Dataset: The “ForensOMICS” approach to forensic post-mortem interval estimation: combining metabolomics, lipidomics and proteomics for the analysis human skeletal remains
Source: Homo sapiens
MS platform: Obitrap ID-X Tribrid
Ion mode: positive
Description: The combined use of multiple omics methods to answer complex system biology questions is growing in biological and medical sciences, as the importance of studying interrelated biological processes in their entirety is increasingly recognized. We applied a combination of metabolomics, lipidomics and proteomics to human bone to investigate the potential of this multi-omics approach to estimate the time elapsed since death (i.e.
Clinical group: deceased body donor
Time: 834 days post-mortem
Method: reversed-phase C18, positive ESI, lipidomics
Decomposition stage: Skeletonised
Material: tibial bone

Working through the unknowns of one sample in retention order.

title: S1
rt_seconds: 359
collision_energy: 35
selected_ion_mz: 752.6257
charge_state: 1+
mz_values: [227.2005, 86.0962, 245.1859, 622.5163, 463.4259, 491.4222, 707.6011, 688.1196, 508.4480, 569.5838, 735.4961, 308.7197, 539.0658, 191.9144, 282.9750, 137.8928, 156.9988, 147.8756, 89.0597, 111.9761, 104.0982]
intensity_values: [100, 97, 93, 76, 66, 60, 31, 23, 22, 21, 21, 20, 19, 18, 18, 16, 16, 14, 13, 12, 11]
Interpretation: Mass differences fit CH3NO to 707.6011. Fragments with one fitting formula: 89.0597 C4H9O2+, 86.0962 C5H12N+. Formula: undetermined. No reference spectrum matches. The spectrum may be mixed.

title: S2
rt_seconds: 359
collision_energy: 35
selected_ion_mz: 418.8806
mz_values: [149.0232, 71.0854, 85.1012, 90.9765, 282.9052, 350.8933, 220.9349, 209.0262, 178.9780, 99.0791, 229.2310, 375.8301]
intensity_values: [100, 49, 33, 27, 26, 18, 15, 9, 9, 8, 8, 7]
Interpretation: Fragments with one fitting formula: 85.1012 C6H13+, 71.0854 C5H11+. Formula: undetermined. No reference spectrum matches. The spectrum may be mixed.

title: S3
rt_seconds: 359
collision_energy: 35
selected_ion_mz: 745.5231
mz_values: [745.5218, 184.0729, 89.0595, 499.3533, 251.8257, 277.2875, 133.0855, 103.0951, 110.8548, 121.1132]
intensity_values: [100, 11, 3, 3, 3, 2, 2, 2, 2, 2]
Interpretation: Fragments with one fitting formula: 89.0595 C4H9O2+. Formula: undetermined. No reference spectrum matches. The spectrum may be mixed.

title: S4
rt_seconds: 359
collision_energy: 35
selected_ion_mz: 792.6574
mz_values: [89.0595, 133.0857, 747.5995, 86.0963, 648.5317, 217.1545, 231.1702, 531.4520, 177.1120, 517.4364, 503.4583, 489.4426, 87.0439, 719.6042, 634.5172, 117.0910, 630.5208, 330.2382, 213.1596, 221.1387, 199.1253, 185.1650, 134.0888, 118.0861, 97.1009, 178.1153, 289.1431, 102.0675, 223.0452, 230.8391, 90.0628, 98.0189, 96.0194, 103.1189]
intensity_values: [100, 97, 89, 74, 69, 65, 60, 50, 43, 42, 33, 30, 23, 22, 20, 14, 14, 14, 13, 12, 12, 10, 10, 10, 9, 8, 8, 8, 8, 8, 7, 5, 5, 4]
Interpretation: Mass differences fit C2H7N to 747.5995. Fragments with one fitting formula: 118.0861 C5H12NO2+, 117.0910 C6H13O2+, 97.1009 C7H13+, 89.0595 C4H9O2+, 87.0439 C4H7O2+, 86.0963 C5H12N+. Formula: undetermined. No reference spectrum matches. The spectrum may be mixed.

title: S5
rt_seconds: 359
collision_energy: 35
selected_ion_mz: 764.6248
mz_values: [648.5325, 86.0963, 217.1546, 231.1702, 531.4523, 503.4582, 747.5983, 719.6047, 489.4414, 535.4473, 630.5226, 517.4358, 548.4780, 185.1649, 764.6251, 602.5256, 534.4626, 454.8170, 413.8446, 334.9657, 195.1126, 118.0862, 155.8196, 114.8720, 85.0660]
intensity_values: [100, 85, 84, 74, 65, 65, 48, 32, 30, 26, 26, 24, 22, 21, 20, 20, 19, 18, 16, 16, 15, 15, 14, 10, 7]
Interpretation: Tentative composition C43H82N5O6+. (p = 0.53).
Assigned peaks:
86.0963: C5H12N+
118.0862: C5H12NO2+
185.1649: C10H21N2O+
195.1126: C10H15N2O2+
217.1546: C10H21N2O3+
231.1702: C11H23N2O3+
489.4414: C31H57N2O2+
503.4582: C32H59N2O2+
517.4358: C32H57N2O3+
531.4523: C33H59N2O3+
534.4626: C32H60N3O3+
535.4473: C32H59N2O4+
548.4780: C33H62N3O3+
602.5256: C37H68N3O3+
719.6047: C42H79N4O5+ (loss of CH3NO)
747.5983: C43H79N4O6+ (loss of NH3)
764.6251: C43H82N5O6+ (precursor)

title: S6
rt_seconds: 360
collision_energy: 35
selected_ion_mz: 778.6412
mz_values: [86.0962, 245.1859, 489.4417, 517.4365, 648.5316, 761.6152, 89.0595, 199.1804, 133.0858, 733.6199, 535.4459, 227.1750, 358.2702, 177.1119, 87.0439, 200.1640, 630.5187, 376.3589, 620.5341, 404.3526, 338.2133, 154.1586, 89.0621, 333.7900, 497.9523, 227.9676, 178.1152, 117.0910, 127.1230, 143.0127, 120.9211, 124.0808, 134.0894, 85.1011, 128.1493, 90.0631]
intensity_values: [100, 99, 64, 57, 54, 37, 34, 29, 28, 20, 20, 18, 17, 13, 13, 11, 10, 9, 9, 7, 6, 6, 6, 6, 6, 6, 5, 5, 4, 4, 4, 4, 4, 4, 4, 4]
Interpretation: Mass differences fit NH3 to 761.6152. Fragments with one fitting formula: 154.1586 C10H20N+, 89.0595 C4H9O2+, 87.0439 C4H7O2+, 86.0962 C5H12N+. Formula: undetermined. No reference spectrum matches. The spectrum may be mixed.

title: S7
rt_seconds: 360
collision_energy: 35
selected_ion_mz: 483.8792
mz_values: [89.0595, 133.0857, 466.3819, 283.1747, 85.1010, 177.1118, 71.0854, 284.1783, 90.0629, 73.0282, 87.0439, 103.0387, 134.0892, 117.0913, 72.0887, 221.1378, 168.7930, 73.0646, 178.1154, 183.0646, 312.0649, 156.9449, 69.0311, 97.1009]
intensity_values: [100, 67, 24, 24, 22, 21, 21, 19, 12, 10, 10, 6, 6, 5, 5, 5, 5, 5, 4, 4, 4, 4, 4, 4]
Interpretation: Fragments with one fitting formula: 117.0913 C6H13O2+, 103.0387 C4H7O3+, 89.0595 C4H9O2+, 87.0439 C4H7O2+, 85.1010 C6H13+, 73.0282 C3H5O2+, 71.0854 C5H11+. Formula: undetermined. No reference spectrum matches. The spectrum may be mixed.

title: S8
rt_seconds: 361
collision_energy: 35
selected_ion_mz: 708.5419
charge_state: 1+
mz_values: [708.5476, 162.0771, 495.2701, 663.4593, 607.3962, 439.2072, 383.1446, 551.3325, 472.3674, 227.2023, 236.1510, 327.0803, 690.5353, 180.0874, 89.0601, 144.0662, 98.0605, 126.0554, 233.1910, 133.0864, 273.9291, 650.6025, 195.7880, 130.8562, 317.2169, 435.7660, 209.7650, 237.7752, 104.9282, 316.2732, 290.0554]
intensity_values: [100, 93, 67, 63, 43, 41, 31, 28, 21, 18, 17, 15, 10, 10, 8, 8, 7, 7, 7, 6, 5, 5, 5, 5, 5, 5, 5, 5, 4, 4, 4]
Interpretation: Fragments with one fitting formula: 162.0771 C7H8N5+, 126.0554 C6H8NO2+, 98.0605 C5H8NO+, 89.0601 C4H9O2+. Formula: undetermined. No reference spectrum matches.

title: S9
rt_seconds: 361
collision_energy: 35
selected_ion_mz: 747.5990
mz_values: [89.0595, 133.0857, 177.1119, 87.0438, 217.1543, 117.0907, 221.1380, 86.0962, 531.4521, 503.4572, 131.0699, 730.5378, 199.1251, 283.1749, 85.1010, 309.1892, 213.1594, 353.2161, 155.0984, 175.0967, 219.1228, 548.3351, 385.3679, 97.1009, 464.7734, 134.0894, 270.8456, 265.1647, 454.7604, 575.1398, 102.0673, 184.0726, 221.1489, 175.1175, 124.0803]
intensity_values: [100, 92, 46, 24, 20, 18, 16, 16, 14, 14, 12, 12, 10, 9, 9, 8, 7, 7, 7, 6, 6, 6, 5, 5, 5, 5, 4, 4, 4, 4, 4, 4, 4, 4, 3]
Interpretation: Fragments with one fitting formula: 131.0699 C6H11O3+, 117.0907 C6H13O2+, 89.0595 C4H9O2+, 87.0438 C4H7O2+, 86.0962 C5H12N+, 85.1010 C6H13+. Formula: undetermined. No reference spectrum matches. The spectrum may be mixed.

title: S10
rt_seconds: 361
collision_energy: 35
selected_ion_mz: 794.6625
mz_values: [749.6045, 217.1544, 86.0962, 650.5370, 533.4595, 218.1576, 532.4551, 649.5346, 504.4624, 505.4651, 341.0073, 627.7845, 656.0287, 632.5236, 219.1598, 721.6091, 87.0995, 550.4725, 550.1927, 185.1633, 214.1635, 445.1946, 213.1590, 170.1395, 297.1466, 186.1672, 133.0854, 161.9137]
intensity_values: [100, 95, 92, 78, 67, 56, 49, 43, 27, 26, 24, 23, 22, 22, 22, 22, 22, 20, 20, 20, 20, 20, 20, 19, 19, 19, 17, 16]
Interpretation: Mass differences fit C2H7N to 749.6045. Fragments with one fitting formula: 170.1395 C7H16N5+, 86.0962 C5H12N+. Formula: undetermined. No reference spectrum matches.

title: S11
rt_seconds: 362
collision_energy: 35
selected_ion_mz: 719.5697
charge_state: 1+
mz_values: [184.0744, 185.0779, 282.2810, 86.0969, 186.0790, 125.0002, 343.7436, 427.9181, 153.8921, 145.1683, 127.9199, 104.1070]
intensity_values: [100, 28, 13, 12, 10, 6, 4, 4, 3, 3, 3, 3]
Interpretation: Ion formula C39H80N2O7P+; adduct and structure open. Another ion of the same compound would help confirm this.

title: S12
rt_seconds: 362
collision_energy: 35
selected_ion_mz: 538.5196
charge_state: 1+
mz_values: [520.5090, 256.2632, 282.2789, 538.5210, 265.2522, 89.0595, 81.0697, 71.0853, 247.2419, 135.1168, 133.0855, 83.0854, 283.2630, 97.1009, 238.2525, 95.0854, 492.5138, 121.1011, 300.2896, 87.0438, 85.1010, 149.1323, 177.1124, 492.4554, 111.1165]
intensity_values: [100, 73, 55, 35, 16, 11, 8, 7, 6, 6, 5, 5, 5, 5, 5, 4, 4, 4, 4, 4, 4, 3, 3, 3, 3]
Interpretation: C34H68NO3+; most likely C34H67NO3 as [M+H]+. No structure assigned. Likely class: Sphingolipids. (p = 0.86).
Chance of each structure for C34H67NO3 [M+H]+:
12% N-palmitoyl-3-ketodihydrosphingosine, CCCCCCCCCCCCCCCC(=O)NC(CO)C(=O)CCCCCCCCCCCCCCC
88% none of these
Assigned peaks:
71.0853: C5H11+
81.0697: C6H9+
83.0854: C6H11+
95.0854: C7H11+
97.1009: C7H13+
135.1168: C10H15+
238.2525: C16H32N+
247.2419: C18H31+
256.2632: C16H34NO+
265.2522: C18H33O+
282.2789: C18H36NO+
283.2630: C18H35O2+
520.5090: C34H66NO2+ (loss of H2O)
538.5210: C34H68NO3+ (precursor)

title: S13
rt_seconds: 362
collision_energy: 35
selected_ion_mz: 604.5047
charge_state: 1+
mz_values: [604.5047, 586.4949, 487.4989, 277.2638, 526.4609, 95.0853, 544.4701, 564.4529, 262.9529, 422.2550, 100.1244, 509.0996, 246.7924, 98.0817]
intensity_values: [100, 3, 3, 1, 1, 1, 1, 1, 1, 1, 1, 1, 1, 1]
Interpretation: Mass differences fit H2O to 586.4949. Candidate ion formulas, none certain: C36H66N3O4+ (score 0.76, explains 62%). If right, neutral C36H65N3O4, [M+H]+. If C36H66N3O4+: fragments: 586.4949 C36H64N3O3+, 544.4701 C35H62NO3+, 526.4609 C35H60NO2+, 487.4989 C33H63N2+, 277.2638 C18H33N2+, 95.0853 C7H11+. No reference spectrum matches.

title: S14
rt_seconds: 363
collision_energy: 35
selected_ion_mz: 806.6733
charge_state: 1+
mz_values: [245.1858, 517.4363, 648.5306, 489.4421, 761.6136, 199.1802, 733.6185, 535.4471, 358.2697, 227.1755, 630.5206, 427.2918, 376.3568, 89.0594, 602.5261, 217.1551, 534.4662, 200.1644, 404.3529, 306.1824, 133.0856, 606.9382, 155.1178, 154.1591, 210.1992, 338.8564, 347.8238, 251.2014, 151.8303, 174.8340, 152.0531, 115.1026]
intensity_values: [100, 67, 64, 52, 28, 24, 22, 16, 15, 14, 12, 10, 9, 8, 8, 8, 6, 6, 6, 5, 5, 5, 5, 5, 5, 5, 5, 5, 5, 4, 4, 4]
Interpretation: Mass differences fit C2H7N to 761.6136. Fragments with one fitting formula: 155.1178 C8H15N2O+, 154.1591 C10H20N+, 89.0594 C4H9O2+. Formula: undetermined. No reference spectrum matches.

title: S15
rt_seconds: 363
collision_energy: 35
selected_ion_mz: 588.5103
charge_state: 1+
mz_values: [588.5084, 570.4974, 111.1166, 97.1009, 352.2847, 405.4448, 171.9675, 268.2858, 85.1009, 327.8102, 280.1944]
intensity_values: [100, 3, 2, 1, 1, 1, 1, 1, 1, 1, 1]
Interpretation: Tentative composition C36H66N3O3+. A better scan would help confirm this. (p = 0.89).
Chance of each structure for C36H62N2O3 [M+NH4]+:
27% C=C(C)C1CCC2(C(=O)NCCCCCCN)CCC3(C)C(CCC4C5(C)CCC(O)C(C)(CO)C5CCC43C)C12
73% none of these
Assigned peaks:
85.1009: C6H13+
97.1009: C7H13+
111.1166: C8H15+
352.2847: C21H38NO3+
405.4448: C29H57+
570.4974: C36H64N3O2+ (loss of H2O)
588.5084: C36H66N3O3+ (precursor)

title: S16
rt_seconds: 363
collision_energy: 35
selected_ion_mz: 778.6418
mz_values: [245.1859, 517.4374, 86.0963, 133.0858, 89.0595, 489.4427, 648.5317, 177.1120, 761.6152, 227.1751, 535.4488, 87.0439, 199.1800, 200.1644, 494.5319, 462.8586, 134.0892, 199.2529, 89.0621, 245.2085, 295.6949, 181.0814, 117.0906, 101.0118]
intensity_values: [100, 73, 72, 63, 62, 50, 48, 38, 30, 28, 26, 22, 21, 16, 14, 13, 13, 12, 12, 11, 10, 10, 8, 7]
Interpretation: Tentative composition C44H84N5O6+. A better scan would help confirm this. (p = 0.76) The spectrum may be mixed.
Assigned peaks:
86.0963: C5H12N+
87.0439: C4H7O2+
117.0906: C6H13O2+
181.0814: C5H13N2O5+
199.1800: C11H23N2O+
200.1644: C11H22NO2+
227.1751: C12H23N2O2+
245.1859: C12H25N2O3+
489.4427: C31H57N2O2+
517.4374: C32H57N2O3+
761.6152: C44H81N4O6+ (loss of NH3)
